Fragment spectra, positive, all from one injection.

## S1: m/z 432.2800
89.060:999 C4H9O2+ (piece *CCOCCO),133.086:839 C6H13O3+ (piece *CCOCCOCCO),171.920:51,177.112:104 C8H17O4+ (piece *CCOCCOCCOCCO),195.823:52,415.254:196 C18H39O10+ loss of NH3
Interpretation: [M+NH4]+ of C18H38O10, probably Nonaethylene glycol, OCCOCCOCCOCCOCCOCCOCCOCCOCCO. Likely class: Organooxygen compounds. Estimated probability 0.87. Eluted at 0.2 min.
Candidates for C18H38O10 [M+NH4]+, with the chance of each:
  0.87 Nonaethylene glycol, OCCOCCOCCOCCOCCOCCOCCOCCOCCO
  0.13 other

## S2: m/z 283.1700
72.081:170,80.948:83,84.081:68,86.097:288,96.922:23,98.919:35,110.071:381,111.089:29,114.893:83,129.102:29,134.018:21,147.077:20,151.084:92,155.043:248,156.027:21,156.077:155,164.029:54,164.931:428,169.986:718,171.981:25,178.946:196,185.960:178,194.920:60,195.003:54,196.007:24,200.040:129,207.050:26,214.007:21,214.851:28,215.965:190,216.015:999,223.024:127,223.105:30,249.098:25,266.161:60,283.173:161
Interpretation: By mass alone: 110.071 C5H8N3+, 86.097 C5H12N+, 84.081 C5H10N+, 72.081 C4H10N+. Formula: undetermined. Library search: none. Eluted at 0.2 min.

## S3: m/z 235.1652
60.045:61 C2H6NO+ loss of C8H17NO3,70.065:116 C4H8N+ loss of C6H15NO4,72.081:687 C4H10N+ loss of C6H13NO4,81.034:92 C5H5O+ loss of C5H18N2O3,84.081:999 C5H10N+ loss of C5H13NO4,85.084:32,86.097:694 C5H12N+ loss of C5H11NO4,89.107:147 C4H13N2+ loss of C6H10O4,98.060:28,98.096:38,98.919:719,101.107:24,103.123:110 C5H15N2+ loss of C5H8O4,104.107:21,106.050:20,106.951:26,110.071:27,120.003:22,128.107:30,129.102:153 C6H13N2O+ loss of C4H10O3,130.086:106 C6H12NO2+ loss of C4H11NO2,146.081:33,147.113:78 C6H15N2O2+ loss of C4H8O2,148.004:133,149.011:24,158.118:41 C8H16NO2+ loss of C2H7NO2,164.107:284 C10H14NO+ loss of H9NO3,181.134:109 C10H17N2O+ loss of 3 H2O,182.118:373 C10H16NO2+ loss of 2 H2O + NH3,183.121:23,199.144:335 C10H19N2O2+ loss of 2 H2O,199.991:62,200.128:326 C10H18NO3+ loss of H2O + NH3,217.155:190 C10H21N2O3+ loss of H2O,218.139:113 C10H20NO4+ loss of NH3,235.165:457 C10H23N2O4+ precursor
Interpretation: Ion C10H23N2O4+, likely [M+H]+ of C10H22N2O4; structure open. Estimated probability 0.76. Eluted at 0.2 min.
Candidates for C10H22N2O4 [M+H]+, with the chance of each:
  0.16 1-(5-aminopentylamino)-3,4,5-trihydroxypentan-2-one, NCCCCCNCC(=O)C(O)C(O)CO
  0.06 NCCCCCNC(=O)CC(O)C(O)CO (in silico)
  0.78 other

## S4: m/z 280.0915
70.065:36,72.081:48 C4H10N+,84.081:98 C5H10N+ loss of C3H10NaO6P,86.096:210 C5H12N+ loss of C3H8NaO6P,100.076:14,103.123:20,104.053:18,104.107:732 C5H14NO+ loss of C3H6NaO5P,105.110:15,112.075:18,118.086:34,129.102:22,130.086:54 C6H12NO2+ loss of C2H8NaO4P,134.019:34,136.048:15,162.998:10,164.930:25,169.986:33,196.097:45,198.112:17,216.123:66,221.019:999 C5H11NaO6P+ loss of C3H9N,222.022:22,226.108:12,226.144:23,234.134:16,243.170:15,244.118:78,261.180:20,262.128:277,280.092:376 C8H20NNaO6P+ precursor
Interpretation: Tentatively Glycero-3-phosphocholine, C[N+](C)(C)CCOP(=O)([O-])OCC(O)CO (C8H20NO6P, [M+Na]+). Likely class: Glycerophospholipids. Estimated probability 0.66. Eluted at 0.3 min.
Candidates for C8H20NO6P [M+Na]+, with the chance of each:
  0.66 Glycero-3-phosphocholine, C[N+](C)(C)CCOP(=O)([O-])OCC(O)CO
  0.08 beta-glycerylphosphocholine, C[N+](C)(C)CCOP(=O)([O-])OC(CO)CO
  0.26 other

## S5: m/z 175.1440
55.055:27,58.066:15,60.056:39,70.065:665 C4H8N+ loss of C4H11NO2,72.081:700 C4H10N+ loss of C4H9NO2,73.084:22,83.060:13,84.044:40,84.081:996 C5H10N+ loss of C3H9NO2,85.065:18,85.084:33,86.060:16,86.096:58 C5H12N+ loss of C3H7NO2,97.076:18,98.096:11,104.071:22,111.055:22,112.076:17,113.071:682 C5H9N2O+ loss of C3H10O,114.055:129,115.087:221 C5H11N2O+ loss of C3H8O,116.071:154 C5H10NO2+ loss of C3H9N,118.086:87 C5H12NO2+ loss of C3H7N,129.066:25,129.102:104 C6H13N2O+ loss of C2H6O,130.050:32,130.086:821 C6H12NO2+ loss of C2H7N,130.123:161 C7H16NO+ loss of CH3NO,131.090:27,141.066:31,142.050:17,157.061:38,158.093:14,158.118:50 C8H16NO2+ loss of NH3,159.076:999,175.144:417 C8H19N2O2+ precursor
Interpretation: Ion formula C8H19N2O2+; adduct and structure open. Estimated probability 0.99. Eluted at 0.3 min.

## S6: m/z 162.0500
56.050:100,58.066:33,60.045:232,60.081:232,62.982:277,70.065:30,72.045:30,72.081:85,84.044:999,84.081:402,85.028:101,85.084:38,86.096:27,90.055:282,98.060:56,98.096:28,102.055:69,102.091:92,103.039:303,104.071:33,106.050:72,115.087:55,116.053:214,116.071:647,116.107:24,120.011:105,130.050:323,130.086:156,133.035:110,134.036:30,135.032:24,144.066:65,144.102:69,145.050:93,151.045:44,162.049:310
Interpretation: By mass alone: 106.050 C3H8NO3+, 90.055 C3H8NO2+, 84.044 C4H6NO+, 60.045 C2H6NO+. Formula: undetermined. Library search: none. Eluted at 0.3 min.

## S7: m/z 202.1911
55.055:14,56.965:13,60.045:250 C2H6NO+ loss of C8H18N2,70.065:267 C4H8N+ loss of C6H16N2O,71.061:20,72.081:474 C4H10N+ loss of C6H14N2O,84.044:65 C4H6NO+ loss of C6H18N2,84.081:220 C5H10N+ loss of C5H14N2O,84.960:37,86.097:470 C5H12N+ loss of C5H12N2O,88.087:74 C3H10N3+ loss of C7H14O,89.107:43 C4H13N2+ loss of C6H11NO,90.055:32,100.076:85 C5H10NO+ loss of C5H14N2,103.123:193 C5H15N2+ loss of C5H9NO,113.107:13,114.066:24,114.091:39,115.087:20,116.071:999,129.102:65 C6H13N2O+ loss of C4H11N,130.086:26,133.097:15,147.113:15,156.975:12,157.097:27,158.093:12,158.129:50 C7H16N3O+ loss of C3H8,172.108:29,174.990:13,179.991:53,185.092:55,185.165:99 C10H21N2O+ loss of NH3,192.054:19,198.003:17,202.191:350 C10H24N3O+ precursor
Interpretation: Ion C10H24N3O+, likely [M+H]+ of C10H23N3O; structure open. Estimated probability 0.95. Eluted at 0.3 min.

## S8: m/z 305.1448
60.045:72 C2H6NO+,70.065:487 C4H8N+,72.081:238 C4H10N+,74.060:80 C3H8NO+,84.044:362 C4H6NO+,84.081:279 C5H10N+,86.096:51 C5H12N+,102.055:183 C4H8NO2+,113.071:332 C5H9N2O+ loss of C6H12N2O5,114.055:185 C5H8NO2+ loss of C6H13N3O4,115.087:400 C5H11N2O+ loss of C6H10N2O5,116.071:199 C5H10NO2+ loss of C6H11N3O4,118.086:137 C5H12NO2+ loss of C6H9N3O4,129.102:190 C6H13N2O+ loss of C5H8N2O5,130.050:140 C5H8NO3+ loss of C6H13N3O3,130.086:60 C6H12NO2+ loss of C5H9N3O4,141.066:129 C6H9N2O2+ loss of C5H12N2O4,143.118:66 C7H15N2O+ loss of C4H6N2O5,147.076:53 C5H11N2O3+ loss of C6H10N2O3,147.113:61 C6H15N2O2+ loss of C5H6N2O4,148.061:129 C5H10NO4+ loss of C6H11N3O2,159.076:753 C6H11N2O3+ loss of C5H10N2O3,174.991:60,176.103:52 C6H14N3O3+ loss of C5H7NO3,179.081:54 C9H11N2O2+ loss of C2H10N2O4,193.002:65,206.016:63,224.027:89,224.103:396 C10H14N3O3+ loss of CH7NO3,226.119:60 C10H16N3O3+ loss of CH5NO3,244.128:54 C10H18N3O4+ loss of CH3NO2,252.097:87 C11H14N3O4+ loss of 2 H2O + NH3,270.108:999 C11H16N3O5+ loss of H2O + NH3,271.116:74,287.135:133 C11H19N4O5+ loss of H2O,288.118:252
Interpretation: Tentatively gamma-glutamylcitrulline, NC(=O)NCCCC(NC(=O)CCC(N)C(=O)O)C(=O)O or a related isomer (C11H20N4O6, [M+H]+). Likely class: Carboxylic acids and derivatives. Estimated probability 0.51. Eluted at 0.3 min.
Candidates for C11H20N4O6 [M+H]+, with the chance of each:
  0.36 gamma-glutamylcitrulline, NC(=O)NCCCC(NC(=O)CCC(N)C(=O)O)C(=O)O
  0.06 NC(=O)NCCCC(NC(=O)C(N)CCC(=O)O)C(=O)O (in silico)
  0.04 NC(=O)NCCCC(N)C(=O)NC(CCC(=O)O)C(=O)O (in silico)
  0.54 other

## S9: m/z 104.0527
56.050:294 C3H6N+ loss of CH4S,58.066:222 C3H8N+ loss of CH2S,60.081:142 C3H10N+ loss of CS,61.011:643 C2H5S+ loss of C2H5N,69.070:75,86.096:999,87.100:89
Interpretation: Ion C4H10NS+, likely [M+H]+ of C4H9NS; structure open. Estimated probability 0.97. Eluted at 0.3 min.
Candidates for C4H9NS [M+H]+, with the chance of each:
  0.14 N-(methylsulfanylmethyl)ethenamine, C=CNCSC
  0.14 1-(methylsulfanylmethyl)aziridine, CSCN1CC1
  0.07 CSCCC=N (in silico)
  0.65 other

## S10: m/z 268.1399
86.096:110 C5H12N+ loss of C6H6N4O3,110.071:141 C5H8N3+ loss of C6H10N2O3,132.102:95 C6H14NO2+ loss of C5H4N4O,136.062:277 C5H6N5+ loss of C6H12O3,137.046:999 C5H5N4O+ loss of C6H13NO2,138.050:15,152.057:105 C5H6N5O+ loss of C6H12O2,156.077:11,223.155:14,251.150:16
Interpretation: Ion C11H18N5O3+, likely [M+H]+ of C11H17N5O3; structure open. Likely class: Carboxylic acids and derivatives. Estimated probability 0.89. Eluted at 0.4 min.

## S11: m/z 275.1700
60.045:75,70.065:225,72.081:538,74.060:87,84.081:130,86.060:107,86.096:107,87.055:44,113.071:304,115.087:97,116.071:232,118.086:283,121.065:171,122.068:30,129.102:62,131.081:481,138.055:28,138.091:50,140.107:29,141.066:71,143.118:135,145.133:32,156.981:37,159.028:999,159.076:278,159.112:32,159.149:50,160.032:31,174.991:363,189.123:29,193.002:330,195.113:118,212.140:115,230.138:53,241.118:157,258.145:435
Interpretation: By mass alone: 159.076 C6H11N2O3+, 143.118 C7H15N2O+, 141.066 C6H9N2O2+, 131.081 C5H11N2O2+, 129.102 C6H13N2O+, 118.086 C5H12NO2+, 116.071 C5H10NO2+, 115.087 C5H11N2O+, 113.071 C5H9N2O+, 86.096 C5H12N+, 86.060 C4H8NO+, 84.081 C5H10N+, 74.060 C3H8NO+, 72.081 C4H10N+, 70.065 C4H8N+, 60.045 C2H6NO+. Formula: undetermined. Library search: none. Eluted at 0.4 min.

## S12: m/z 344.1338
70.065:228 C4H8N+,72.081:172 C4H10N+,81.034:48 C5H5O+,84.044:56 C4H6NO+,84.081:335 C5H10N+,86.096:142 C5H12N+,89.060:51 C4H9O2+,89.107:40,97.028:42 C5H5O2+,107.049:36,110.071:36,116.071:271 C5H10NO2+,121.065:155 C8H9O+,123.044:45 C7H7O2+,127.039:38,129.102:999,130.106:77,132.102:60 C6H14NO2+,133.086:40,136.076:96 C8H10NO+,138.091:50 C8H12NO+,144.066:34,147.044:38,148.076:127 C9H10NO+ loss of C6H12O7,165.055:124 C9H9O3+ loss of C6H13NO5,182.081:143 C9H12NO3+ loss of C6H10O5,183.149:80,194.081:82 C10H12NO3+ loss of C5H10O5,195.076:59,212.103:36,215.140:43,228.171:151,260.092:52 C14H14NO4+ loss of CH8O4,280.118:166 C14H18NO5+ loss of CH2O2 + H2O,308.112:226 C15H18NO6+ loss of 2 H2O,326.123:333 C15H20NO7+ loss of H2O
Interpretation: Ion formula C15H22NO8+; adduct and structure open. Likely class: Carboxylic acids and derivatives. Estimated probability 1.00. Eluted at 0.4 min.

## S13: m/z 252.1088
71.049:13,73.029:16,74.060:75 C3H8NO+ loss of C7H6N4O2,84.081:11,99.044:42 C5H7O2+ loss of C5H7N5O,104.053:11,117.055:109 C5H9O3+ loss of C5H5N5,133.032:12,136.062:999 C5H6N5+ loss of C5H8O3,137.046:907 C5H5N4O+ loss of C5H9NO2,150.058:47,157.097:12,190.053:14,252.108:46 C10H14N5O3+ precursor
Interpretation: Tentatively Deoxyadenosine, Nc1ncnc2c1ncn2C1CC(O)C(CO)O1 (C10H13N5O3, [M+H]+). Likely class: Purine nucleosides. Estimated probability 0.70. Eluted at 0.4 min.
Candidates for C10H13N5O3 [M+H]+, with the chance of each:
  0.70 Deoxyadenosine, Nc1ncnc2c1ncn2C1CC(O)C(CO)O1
  0.30 other

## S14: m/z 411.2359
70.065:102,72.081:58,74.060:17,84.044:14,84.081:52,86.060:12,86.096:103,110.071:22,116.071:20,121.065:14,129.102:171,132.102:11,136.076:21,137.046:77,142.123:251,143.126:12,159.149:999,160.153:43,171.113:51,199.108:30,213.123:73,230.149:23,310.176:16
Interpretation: By mass alone: 159.149 C8H19N2O+, 142.123 C8H16NO+, 137.046 C5H5N4O+, 129.102 C6H13N2O+, 86.096 C5H12N+, 84.081 C5H10N+, 72.081 C4H10N+, 70.065 C4H8N+. Formula: undetermined. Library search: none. Eluted at 0.4 min.

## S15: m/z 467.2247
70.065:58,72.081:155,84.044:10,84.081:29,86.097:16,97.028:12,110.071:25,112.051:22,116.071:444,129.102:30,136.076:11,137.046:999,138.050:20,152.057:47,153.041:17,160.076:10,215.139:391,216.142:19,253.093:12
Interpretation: By mass alone: 137.046 C5H5N4O+, 116.071 C5H10NO2+, 72.081 C4H10N+, 70.065 C4H8N+. Candidate ion formulas, none certain: C20H31N6O7+ (score 0.23, explains 94%). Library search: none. Eluted at 0.4 min.

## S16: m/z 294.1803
72.081:10,84.044:19,84.081:999 C5H10N+,85.084:25,86.097:11,101.107:60 C5H13N2+ loss of C10H11NO3,120.081:222 C8H10N+ loss of C7H14N2O3,129.102:259 C6H13N2O+ loss of C9H11NO2,130.050:40,130.086:36,136.076:25,147.076:55 C5H11N2O3+ loss of C10H13N,147.113:82 C6H15N2O2+ loss of C9H9NO,148.060:12,166.086:11,182.081:14,277.154:80 C15H21N2O3+ loss of NH3,294.180:136 C15H24N3O3+ precursor
Interpretation: Tentatively Lysylphenylalanine, NCCCCC(N)C(=O)NC(Cc1ccccc1)C(=O)O or a related isomer (C15H23N3O3, [M+H]+). Likely class: Carboxylic acids and derivatives. Estimated probability 0.58. Eluted at 0.5 min.
Candidates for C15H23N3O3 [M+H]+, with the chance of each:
  0.58 Lysylphenylalanine, NCCCCC(N)C(=O)NC(Cc1ccccc1)C(=O)O
  0.06 phenylalanyllysine, NCCCCC(NC(=O)C(N)Cc1ccccc1)C(=O)O
  0.36 other

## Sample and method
Source: Homo sapiens
Instrument: Q Exactive
Preparation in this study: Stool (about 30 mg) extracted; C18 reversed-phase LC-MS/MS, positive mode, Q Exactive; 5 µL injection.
Clinical group: inflammatory bowel disease
Method: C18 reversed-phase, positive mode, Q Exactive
Material: feces
Data set: SEED - Hyperbaric
